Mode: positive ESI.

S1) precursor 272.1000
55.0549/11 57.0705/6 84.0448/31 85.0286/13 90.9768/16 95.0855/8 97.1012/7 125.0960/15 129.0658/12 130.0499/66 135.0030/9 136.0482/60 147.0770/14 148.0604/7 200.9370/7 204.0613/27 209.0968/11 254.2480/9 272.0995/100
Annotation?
Ion C12H15N3NaO3+, likely [M+Na]+ of C12H15N3O3; structure open. Another ion of the same compound would help confirm this. (p = 0.71). Eluted at 7.6 min.
Peak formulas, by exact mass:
  272.0995 = precursor
  147.0770 = C5H11N2O3+
  136.0482 = C4H7N3NaO+
  130.0499 = C5H8NO3+
  129.0658 = C5H9N2O2+
  125.0960 = C8H13O+
  97.1012 = C7H13+
  95.0855 = C7H11+
  85.0286 = C4H5O2+
  84.0448 = C4H6NO+
  57.0705 = C4H9+
  55.0549 = C4H7+

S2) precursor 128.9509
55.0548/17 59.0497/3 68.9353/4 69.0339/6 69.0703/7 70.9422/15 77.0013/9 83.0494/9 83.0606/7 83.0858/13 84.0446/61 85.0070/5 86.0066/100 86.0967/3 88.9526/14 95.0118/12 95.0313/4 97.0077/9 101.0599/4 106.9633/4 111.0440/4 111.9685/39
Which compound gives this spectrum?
Formula: undetermined. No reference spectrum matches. Eluted at 8.1 min.

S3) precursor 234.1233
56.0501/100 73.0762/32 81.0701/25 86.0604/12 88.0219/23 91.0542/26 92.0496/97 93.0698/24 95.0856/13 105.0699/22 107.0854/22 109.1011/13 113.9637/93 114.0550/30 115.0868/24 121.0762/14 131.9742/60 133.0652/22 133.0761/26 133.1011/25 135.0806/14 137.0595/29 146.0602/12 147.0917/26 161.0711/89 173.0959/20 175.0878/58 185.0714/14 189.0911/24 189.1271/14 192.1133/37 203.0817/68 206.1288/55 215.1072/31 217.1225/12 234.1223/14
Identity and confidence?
Best ion formula, uncertain: C12H16N3O2+. (p = 0.78). Eluted at 9.0 min.
Peak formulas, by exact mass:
  234.1223 = precursor
  206.1288 = C11H16N3O+ (CO lost)
  203.0817 = C11H11N2O2+ (CH5N lost)
  192.1133 = C10H14N3O+ (C2H2O lost)
  189.1271 = C11H15N3+•
  185.0714 = C11H9N2O+ (CH7NO lost)
  175.0878 = C10H11N2O+ (C2H5NO lost)
  161.0711 = C9H9N2O+ (C3H7NO lost)
  147.0917 = C9H11N2+ (C3H5NO2 lost)
  146.0602 = C9H8NO+ (C3H8N2O lost)
  137.0595 = C8H9O2+ (C4H7N3 lost)
  135.0806 = C9H11O+ (C3H5N3O lost)
  133.1011 = C10H13+
  133.0761 = C8H9N2+
  133.0652 = C9H9O+
  121.0762 = C7H9N2+
  115.0868 = C5H11N2O+
  114.0550 = C5H8NO2+
  109.1011 = C8H13+
  107.0854 = C8H11+
  105.0699 = C8H9+
  95.0856 = C7H11+
  93.0698 = C7H9+
  92.0496 = C6H6N+
  91.0542 = C7H7+
  86.0604 = C4H8NO+
  81.0701 = C6H9+
  73.0762 = C3H9N2+
  56.0501 = C3H6N+

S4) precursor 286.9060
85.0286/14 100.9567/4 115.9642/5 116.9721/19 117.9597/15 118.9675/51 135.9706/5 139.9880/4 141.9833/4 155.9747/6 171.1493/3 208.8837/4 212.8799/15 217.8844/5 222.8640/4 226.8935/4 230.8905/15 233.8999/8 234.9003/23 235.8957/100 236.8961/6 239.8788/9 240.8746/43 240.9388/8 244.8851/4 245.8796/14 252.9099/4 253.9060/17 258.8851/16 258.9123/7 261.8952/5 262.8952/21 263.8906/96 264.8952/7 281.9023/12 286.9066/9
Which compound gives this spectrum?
Reads as inorganic or metal-containing ion. (p = 0.80). Eluted at 7.7 min.

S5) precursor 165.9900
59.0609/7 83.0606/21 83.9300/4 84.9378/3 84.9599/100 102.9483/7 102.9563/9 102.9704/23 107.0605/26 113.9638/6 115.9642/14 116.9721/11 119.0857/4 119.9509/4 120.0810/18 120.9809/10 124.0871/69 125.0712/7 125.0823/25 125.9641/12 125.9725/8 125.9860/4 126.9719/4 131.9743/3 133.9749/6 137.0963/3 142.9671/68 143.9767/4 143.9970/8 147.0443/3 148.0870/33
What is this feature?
Formula: undetermined. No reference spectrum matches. Eluted at 7.7 min.

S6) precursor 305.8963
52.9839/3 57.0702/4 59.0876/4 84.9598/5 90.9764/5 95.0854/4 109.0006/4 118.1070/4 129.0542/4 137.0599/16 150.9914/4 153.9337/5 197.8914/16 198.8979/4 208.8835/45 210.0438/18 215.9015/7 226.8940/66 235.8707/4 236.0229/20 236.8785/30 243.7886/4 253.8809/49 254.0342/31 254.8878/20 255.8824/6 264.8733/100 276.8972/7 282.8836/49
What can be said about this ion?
Reads as inorganic or metal-containing ion. (p = 0.80). Eluted at 8.4 min.

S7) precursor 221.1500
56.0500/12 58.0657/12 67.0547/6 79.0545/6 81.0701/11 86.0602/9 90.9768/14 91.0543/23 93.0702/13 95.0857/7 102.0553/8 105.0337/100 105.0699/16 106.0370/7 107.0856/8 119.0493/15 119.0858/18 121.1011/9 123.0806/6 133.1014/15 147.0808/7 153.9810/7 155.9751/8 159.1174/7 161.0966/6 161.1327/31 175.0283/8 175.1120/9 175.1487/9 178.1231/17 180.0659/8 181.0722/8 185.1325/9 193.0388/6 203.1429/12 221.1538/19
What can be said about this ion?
Best ion formula, uncertain: C12H22NaO2+. This spectrum alone may not be enough to confirm it. Eluted at 8.3 min.

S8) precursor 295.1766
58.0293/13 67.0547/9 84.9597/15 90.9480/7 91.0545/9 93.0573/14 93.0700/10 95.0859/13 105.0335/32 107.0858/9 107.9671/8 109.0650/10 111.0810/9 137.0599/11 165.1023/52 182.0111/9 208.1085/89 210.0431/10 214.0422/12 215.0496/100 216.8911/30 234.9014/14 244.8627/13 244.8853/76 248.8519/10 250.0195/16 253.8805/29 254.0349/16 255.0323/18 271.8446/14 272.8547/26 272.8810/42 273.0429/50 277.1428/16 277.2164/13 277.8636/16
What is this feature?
Low-mass fragments fit 109.0650 C7H9O+, 107.0858 C8H11+, 95.0859 C7H11+, 93.0700 C7H9+, 91.0545 C7H7+, 67.0547 C5H7+, 58.0293 C2H4NO+. Formula: undetermined. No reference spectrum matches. Eluted at 8.3 min.

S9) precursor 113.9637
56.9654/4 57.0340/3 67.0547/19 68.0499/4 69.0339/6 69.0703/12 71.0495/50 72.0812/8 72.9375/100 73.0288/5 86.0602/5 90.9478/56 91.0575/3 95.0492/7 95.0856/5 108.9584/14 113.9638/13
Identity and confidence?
Likely iron adduct ion: FeC2H4NO+. This scan alone may not settle the call. (p = 0.95). Eluted at 9.0 min.

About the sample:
Species: Homo sapiens
MS platform: Q Exactive
Extract: methanol
Material: urine
Clinical group: healthy
Method: C18 positive ESI, Q Exactive
Study: Amerindians UrbanizationGradient
